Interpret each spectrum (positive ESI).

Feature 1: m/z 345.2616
over 10%:
327.1931	313.1771	309.2398 [C19H33O3+ (2 H2O lost)]	299.1986	295.2249 [C18H31O3+ (CH6O2 lost)]	285.1824	277.2140 [C18H29O2+ (CH8O3 lost)]	273.1653	139.1107 [C9H15O+]	121.1002 [C9H13+]
-> Likely formula C19H36O5 ([M+H]+, ion C19H37O5+). (p = 0.80). RT = 550 s

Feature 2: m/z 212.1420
over 10%:
212.1416 [C15H18N+ (precursor)]	170.0950 [C12H12N+ (C3H6 lost)]	120.0799 [C8H10N+ (C7H8 lost)]
up to 10%:
196.1103 [C14H14N+ (CH4 lost)]	169.0872 [C12H11N+•]	135.1032 [C9H13N+•]	134.0954 [C9H12N+ (C6H6 lost)]
-> [M+H]+ of C15H17N; best candidate, uncertain: N-phenyl-4-propan-2-ylaniline, CC(C)c1ccc(Nc2ccccc2)cc1. Class: Benzene and substituted derivatives. (p = 0.69). RT = 593 s.
Chance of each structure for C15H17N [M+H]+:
- N-phenyl-4-propan-2-ylaniline, CC(C)c1ccc(Nc2ccccc2)cc1 0.69
- other 0.31

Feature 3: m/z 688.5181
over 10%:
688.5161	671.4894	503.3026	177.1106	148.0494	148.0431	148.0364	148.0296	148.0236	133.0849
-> Mass differences fit NH3 to 671.4894. Low-mass fragments fit 133.0849 C6H13O3+. No confident formula. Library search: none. RT = 621 s

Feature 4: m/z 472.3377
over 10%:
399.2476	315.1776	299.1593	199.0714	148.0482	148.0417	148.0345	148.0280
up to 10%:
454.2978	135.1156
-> Low-mass fragments fit 135.1156 C10H15+. No confident formula. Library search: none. RT = 580 s

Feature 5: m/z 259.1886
over 10%:
259.1881 [C14H27O4+ (precursor)]	199.1463	195.1728 [C13H23O+ (CH2O2 + H2O lost)]	187.1463 [C14H19+ (H8O4 lost)]	185.1311	177.1623 [C13H21+ (CH6O4 lost)]	171.1153 [C13H15+ (CH12O4 lost)]	163.1468 [C12H19+ (C2H8O4 lost)]	157.0999 [C12H13+ (C2H14O4 lost)]	121.1003 [C9H13+ (C5H14O4 lost)]
-> [M+H]+ of C14H26O4; a weak lead is Tetradecanedioic acid, O=C(O)CCCCCCCCCCCCC(=O)O or something close to it. (p = 0.63). RT = 561 s.
Chance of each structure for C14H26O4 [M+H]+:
- Tetradecanedioic acid, O=C(O)CCCCCCCCCCCCC(=O)O 0.10
- other 0.90

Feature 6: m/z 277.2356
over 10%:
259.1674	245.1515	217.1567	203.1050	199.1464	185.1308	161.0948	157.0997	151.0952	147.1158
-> Best ion formula, uncertain: C15H33O4+. The call may need more than this one scan. Much of the strong signal is not assigned to this ion. RT = 551 s

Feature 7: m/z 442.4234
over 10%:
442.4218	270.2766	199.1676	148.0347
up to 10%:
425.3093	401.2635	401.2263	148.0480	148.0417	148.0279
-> No confident formula. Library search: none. RT = 587 s

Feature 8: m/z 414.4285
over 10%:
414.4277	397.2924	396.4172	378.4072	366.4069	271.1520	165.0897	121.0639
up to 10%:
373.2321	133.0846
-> Mass differences fit H2O to 396.4172, 2 H2O to 378.4072. Low-mass fragments fit 165.0897 C10H13O2+, 133.0846 C6H13O3+, 121.0639 C8H9O+. No confident formula. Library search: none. RT = 611 s

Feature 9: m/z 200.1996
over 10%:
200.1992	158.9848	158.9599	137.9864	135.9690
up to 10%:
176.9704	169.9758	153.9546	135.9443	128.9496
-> Best ion formula, uncertain: C12H26NO+. The call may need more than this one scan. RT = 565 s

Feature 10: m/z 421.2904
over 10%:
421.2894 [C23H42NaO5+ (precursor)]	172.1399	171.1366 [C10H19O2+]
up to 10%:
403.2951	341.2641 [C18H38NaO4+ (C5H4O lost)]	239.1471	169.0845 [C9H13O3+]	137.0586	133.0849
-> Likely formula C23H42O5 ([M+Na]+, ion C23H42NaO5+). Another ion of the same compound would help confirm this. (p = 0.75). RT = 644 s

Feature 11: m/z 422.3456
over 10%:
377.3231 [C21H45O5+ (CH3NO lost)]	223.1158 [C9H19O6+ (C13H29N lost)]	195.1210 [C8H19O5+]	177.1107	133.0848
up to 10%:
422.3440 [C22H48NO6+ (precursor)]	405.3187 [C22H45O6+ (NH3 lost)]	205.1053 [C9H17O5+]	151.0954 [C6H15O4+]
-> Best ion formula, uncertain: C22H48NO6+. (p = 0.62). RT = 658 s

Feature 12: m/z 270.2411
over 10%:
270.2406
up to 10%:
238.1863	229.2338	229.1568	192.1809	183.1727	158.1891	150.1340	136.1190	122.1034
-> Likely formula C16H31NO2 ([M+H]+, ion C16H32NO2+). RT = 597 s

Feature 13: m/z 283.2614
over 10%:
251.1989	247.2400 [C18H31+ (2 H2O lost)]	242.2454	205.1935 [C15H25+ (C3H10O2 lost)]	177.1624	163.1468	149.1313 [C11H17+ (C7H18O2 lost)]	135.1158 [C10H15+ (C8H20O2 lost)]	123.1159 [C9H15+ (C9H20O2 lost)]	121.1002 [C9H13+ (C9H22O2 lost)]
-> Likely formula C18H34O2 ([M+H]+, ion C18H35O2+). (p = 0.85). RT = 601 s

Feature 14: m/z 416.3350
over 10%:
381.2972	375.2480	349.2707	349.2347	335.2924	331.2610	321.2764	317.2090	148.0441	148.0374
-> Likely formula C23H42O5 ([M+NH4]+, ion C23H46NO5+). RT = 612 s

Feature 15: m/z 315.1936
over 10%:
315.1927 [C20H27O3+ (precursor)]	297.1826 [C20H25O2+ (H2O lost)]	269.1879 [C19H25O+ (CH2O2 lost)]	269.1724	251.1622 [C15H23O3+ (C5H4 lost)]	229.1931 [C17H25+ (C3H2O3 lost)]	213.1258 [C15H17O+ (C5H10O2 lost)]	187.1101 [C13H15O+ (C7H12O2 lost)]	181.1572 [C12H21O+ (C8H6O2 lost)]
up to 10%:
199.1100 [C14H15O+ (C6H12O2 lost)]
-> [M+H]+ of C20H26O3; a weak lead is CC(C)c1ccc2c(c1)C(=O)CC1C(C)(C(=O)O)CCCC21C or something close to it. (p = 0.54). RT = 556 s.
Chance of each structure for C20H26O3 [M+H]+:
- CC(C)c1ccc2c(c1)C(=O)CC1C(C)(C(=O)O)CCCC21C 0.48
- CC(C)c1ccc2c(c1)C(=O)CC1C(C)(OC=O)CCCC21C 0.16
- 12-Oxograndiflorenic acid, C=C1CC23CCC4C(C)(C(=O)O)CCCC4(C)C2=CC(=O)C1C3 0.09
- CCc1c(C)ccc2c1C(=O)CC1C(C)(C(=O)O)CCCC21C 0.03
- other 0.24

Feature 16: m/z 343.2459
over 10%:
311.1617	265.2142 [C17H29O2+ (C2H6O3 lost)]	261.1825 [C17H25O2+ (C2H10O3 lost)]	241.1202	233.1881 [C16H25O+ (C3H10O4 lost)]	215.1777 [C16H23+ (C3H12O5 lost)]	135.1158 [C10H15+]	133.1000 [C10H13+]	129.0536 [C6H9O3+]	121.1003 [C9H13+]
-> Likely formula C19H34O5 ([M+H]+, ion C19H35O5+). (p = 0.96). RT = 582 s

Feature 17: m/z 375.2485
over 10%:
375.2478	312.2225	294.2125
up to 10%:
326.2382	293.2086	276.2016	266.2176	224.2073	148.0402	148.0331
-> No confident formula. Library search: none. RT = 609 s

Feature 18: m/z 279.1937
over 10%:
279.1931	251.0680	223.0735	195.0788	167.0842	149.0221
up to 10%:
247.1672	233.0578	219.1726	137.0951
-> The ion is C17H27O3+. RT = 559 s

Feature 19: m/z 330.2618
over 10%:
313.1779	289.1753	281.2090 [C17H29O3+ (CH7NO lost)]	263.1985 [C17H27O2+ (CH9NO2 lost)]	235.2042 [C16H27O+ (C2H9NO3 lost)]	217.1932 [C16H25+ (C2H11NO4 lost)]	161.1311 [C12H17+ (C6H19NO4 lost)]	135.1154 [C10H15+ (C8H21NO4 lost)]	125.0949 [C8H13O+]	121.1001 [C9H13+]
-> The ion is C18H36NO4+. (p = 1.00). RT = 552 s

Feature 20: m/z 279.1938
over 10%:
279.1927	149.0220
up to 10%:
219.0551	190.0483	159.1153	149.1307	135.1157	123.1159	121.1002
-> The ion is C17H27O3+. RT = 602 s

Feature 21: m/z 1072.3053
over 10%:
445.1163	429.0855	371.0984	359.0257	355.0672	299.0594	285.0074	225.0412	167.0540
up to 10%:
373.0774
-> Reads as siloxane background ion. (p = 0.95). RT = 676 s

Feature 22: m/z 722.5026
over 10%:
722.5010 [C37H72NO12+ (precursor)]	705.4738 [C37H69O12+ (NH3 lost)]	335.2551 [C21H35O3+]	291.2294 [C19H31O2+]	247.2035 [C17H27O+]	177.1107 [C8H17O4+]	147.0793 [C10H11O+]	133.0848 [C6H13O3+]
up to 10%:
175.0948 [C8H15O4+]	148.0368
-> [M+NH4]+ of C37H68O12; a weak lead is CCCCCCCCCc1ccc(OCCOCCOCCOCCOCCOCCOCCOCCOCCOCCOCCO)cc1 or something close to it. Class: Phenol ethers. (p = 0.52). RT = 601 s.
Chance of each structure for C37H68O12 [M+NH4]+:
- CCCCCCCCCc1ccc(OCCOCCOCCOCCOCCOCCOCCOCCOCCOCCOCCO)cc1 0.39
- CCCCCCC(C)(C)c1ccc(OCCOCCOCCOCCOCCOCCOCCOCCOCCOCCOCCO)cc1 0.05
- CCC(C)CCC(CC)c1ccc(OCCOCCOCCOCCOCCOCCOCCOCCOCCOCCOCCO)cc1 0.05
- CCCCCC(C)(CC)c1ccc(OCCOCCOCCOCCOCCOCCOCCOCCOCCOCCOCCO)cc1 0.04
- other 0.47

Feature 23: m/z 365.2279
over 10%:
365.2272 [C19H34NaO5+ (precursor)]
up to 10%:
347.2546	347.2192	305.2074	159.1154 [C12H15+]	148.0351	135.1155 [C10H15+]	133.0999 [C10H13+]	123.1156 [C9H15+]	121.1003 [C9H13+]
-> Likely formula C19H34O5 ([M+Na]+, ion C19H34NaO5+). Another ion of the same compound would help confirm this. (p = 0.77). RT = 575 s

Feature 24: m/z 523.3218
over 10%:
523.3210 [C27H48NaO8+ (precursor)]	463.3000 [C25H44NaO6+ (C2H4O2 lost)]
up to 10%:
487.3361	381.2975 [C23H41O4+ (C4H7NaO4 lost)]	365.2634 [C20H38NaO4+ (C7H10O4 lost)]	148.0496	148.0434	148.0370	148.0304	148.0244
-> Best ion formula, uncertain: C27H48NaO8+. A better scan would help confirm this. (p = 0.70). RT = 679 s.
Chance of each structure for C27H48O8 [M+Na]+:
- 2,3-diacetyloxypropyl 12-acetyloxyoctadecanoate, CCCCCCC(CCCCCCCCCCC(=O)OCC(COC(C)=O)OC(C)=O)OC(C)=O 0.25
- 1,3-diacetyloxypropan-2-yl 12-acetyloxyoctadecanoate, CCCCCCC(CCCCCCCCCCC(=O)OC(COC(C)=O)COC(C)=O)OC(C)=O 0.08
- CCCCCCCC(CCCCCCCCCC(=O)OCC(COC(C)=O)OC(C)=O)OC(C)=O 0.06
- 2,3-diacetyloxypropyl 10-acetyloxyoctadecanoate, CCCCCCCCC(CCCCCCCCC(=O)OCC(COC(C)=O)OC(C)=O)OC(C)=O 0.03
- other 0.58

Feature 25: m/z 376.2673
over 10%:
345.2245 [C18H33O6+ (CH5N lost)]	335.2166	231.1572 [C12H23O4+ (C7H15NO2 lost)]	217.1416 [C11H21O4+ (C8H17NO2 lost)]	203.1261 [C10H19O4+ (C9H19NO2 lost)]	189.1106 [C9H17O4+ (C10H21NO2 lost)]	175.0952 [C8H15O4+]	157.0847 [C8H13O3+]	143.0692 [C7H11O3+]	125.0951 [C8H13O+]
-> Likely formula C19H34O6 ([M+NH4]+, ion C19H38NO6+). (p = 0.82). RT = 588 s

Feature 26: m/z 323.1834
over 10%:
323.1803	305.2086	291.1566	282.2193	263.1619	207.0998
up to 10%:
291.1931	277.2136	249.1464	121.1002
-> Mass differences fit CH4O to 291.1566, C2H4O2 to 263.1619. Candidate ion formulas, none certain: C18H27O5+ (74% of fragment height). Top candidate: [M+H]+ of C18H26O5. Under C18H27O5+: peaks explained: 291.1566 C17H23O4+, 263.1619 C16H23O3+, 249.1464 C15H21O3+, 207.0998 C12H15O3+, 121.1002 C9H13+. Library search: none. RT = 555 s

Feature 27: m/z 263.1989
over 10%:
263.1984 [C17H27O2+ (precursor)]	231.1362	217.1936 [C16H25+ (CH2O2 lost)]	161.1312 [C12H17+ (C5H10O2 lost)]	148.0374	147.1158 [C11H15+ (C6H12O2 lost)]	135.1155 [C10H15+ (C7H12O2 lost)]	133.1002 [C10H13+ (C7H14O2 lost)]	123.0794 [C8H11O+ (C9H16O lost)]	121.1003 [C9H13+ (C8H14O2 lost)]
-> The ion is C17H27O2+. (p = 1.00). RT = 592 s

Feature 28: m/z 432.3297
over 10%:
401.2868 [C22H41O6+ (CH5N lost)]	365.3020	333.2767 [C22H37O2+ (CH9NO4 lost)]	273.2039 [C15H29O4+ (C8H17NO2 lost)]	259.1883 [C14H27O4+ (C9H19NO2 lost)]	245.1726 [C13H25O4+ (C10H21NO2 lost)]	217.1416 [C11H21O4+]	203.1261 [C10H19O4+]	189.1106 [C9H17O4+]	125.0951 [C8H13O+]
-> Likely formula C23H42O6 ([M+NH4]+, ion C23H46NO6+). (p = 0.82). RT = 645 s

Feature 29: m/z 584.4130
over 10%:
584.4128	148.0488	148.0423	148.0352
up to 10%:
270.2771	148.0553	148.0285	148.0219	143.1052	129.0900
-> Low-mass fragments fit 143.1052 C8H15O2+, 129.0900 C7H13O2+. No confident formula. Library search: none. RT = 578 s

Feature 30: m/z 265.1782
over 10%:
265.1775 [C16H25O3+ (precursor)]	247.1460	232.1224	159.1155 [C12H15+ (C4H10O3 lost)]	149.1313 [C11H17+ (C5H8O3 lost)]	145.0999 [C11H13+ (C5H12O3 lost)]	135.1157 [C10H15+ (C6H10O3 lost)]	133.1002 [C10H13+ (C6H12O3 lost)]	123.1159 [C9H15+ (C7H10O3 lost)]	121.1002 [C9H13+ (C7H12O3 lost)]
-> The ion is C16H25O3+. (p = 0.99). RT = 586 s

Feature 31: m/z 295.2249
over 10%:
295.2235 [C18H31O3+ (precursor)]	277.2140 [C18H29O2+ (H2O lost)]	263.1619	249.2187 [C17H29O+ (CH2O2 lost)]	235.1674 [C15H23O2+ (C3H8O lost)]	207.1362 [C13H19O2+ (C5H12O lost)]	149.1312 [C11H17+ (C7H14O3 lost)]	147.1157 [C11H15+ (C7H16O3 lost)]	137.0949 [C9H13O+ (C9H18O2 lost)]	133.1000 [C10H13+ (C8H18O3 lost)]
-> The ion is C18H31O3+. (p = 1.00). RT = 551 s

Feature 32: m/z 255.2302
over 10%:
223.2038 [C15H27O+ (CH4O lost)]	223.1677	214.2147	205.1934 [C15H25+ (CH6O2 lost)]	173.1311	163.1469	149.1314	135.1158 [C10H15+ (C6H16O2 lost)]	123.1159 [C9H15+ (C7H16O2 lost)]	121.1003 [C9H13+ (C7H18O2 lost)]
-> A weak lead: FA 15:1 methyl ester, C16H30O2, [M+H]+. (p = 0.55). RT = 596 s

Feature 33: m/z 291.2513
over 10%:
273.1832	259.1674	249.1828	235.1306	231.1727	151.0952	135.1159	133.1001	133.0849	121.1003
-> Best ion formula, uncertain: C16H35O4+. The call may need more than this one scan. RT = 580 s

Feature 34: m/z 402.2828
over 10%:
361.2323	361.1959	353.2299 [C20H33O5+ (CH7NO lost)]	335.2187 [C20H31O4+ (CH9NO2 lost)]	321.2030 [C19H29O4+ (C2H11NO2 lost)]	307.2244 [C19H31O3+ (C2H9NO3 lost)]	303.1929 [C19H27O3+ (C2H13NO3 lost)]	293.2085 [C18H29O3+ (C3H11NO3 lost)]	283.2608 [C18H35O2+ (C3H5NO4 lost)]	275.1988 [C18H27O2+ (C3H13NO4 lost)]
-> Likely formula C21H36O6 ([M+NH4]+, ion C21H40NO6+). (p = 0.81). RT = 557 s

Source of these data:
Listed for the study as a whole: Synechococcus, environmental samples
Instrument: Orbitrap Fusion
Preparation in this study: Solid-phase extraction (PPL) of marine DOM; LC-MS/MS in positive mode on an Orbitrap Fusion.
Material: marine DOM (PPL extract)
Method: positive mode MS2, Orbitrap Fusion
Title: DOM Interlab-LCMS 2021 - lab20
